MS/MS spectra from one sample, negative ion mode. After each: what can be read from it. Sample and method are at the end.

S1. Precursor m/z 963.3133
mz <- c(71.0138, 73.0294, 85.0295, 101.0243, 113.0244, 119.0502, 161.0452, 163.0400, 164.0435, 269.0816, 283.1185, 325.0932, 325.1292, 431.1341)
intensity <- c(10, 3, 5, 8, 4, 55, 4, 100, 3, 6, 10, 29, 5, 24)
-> Low-mass fragments fit 119.0502 C8H7O-, 101.0243 C4H5O3-, 71.0138 C3H3O2-. Collision energy 27.5.

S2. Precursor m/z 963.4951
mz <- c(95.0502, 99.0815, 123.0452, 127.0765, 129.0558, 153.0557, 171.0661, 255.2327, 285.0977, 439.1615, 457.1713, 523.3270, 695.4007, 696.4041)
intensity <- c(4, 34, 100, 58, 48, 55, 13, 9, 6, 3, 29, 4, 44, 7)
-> Best ion formula, uncertain: C50H75O18-. (p = 0.51). Collision energy 27.5.
Annotated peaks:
171.0661 C8H11O4-
153.0557 C8H9O3-
129.0558 C6H9O3-
127.0765 C7H11O2-
123.0452 C7H7O2-
99.0815 C6H11O-
95.0502 C6H7O-

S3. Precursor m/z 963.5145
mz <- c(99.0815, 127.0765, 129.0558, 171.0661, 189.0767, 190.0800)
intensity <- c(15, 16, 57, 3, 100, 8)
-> Low-mass fragments fit 129.0558 C6H9O3-, 127.0765 C7H11O2-, 99.0815 C6H11O-. Collision energy 27.5.

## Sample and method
Species named by the depositors: Bletilla striata
Mass spectrometer: Q Exactive
Project: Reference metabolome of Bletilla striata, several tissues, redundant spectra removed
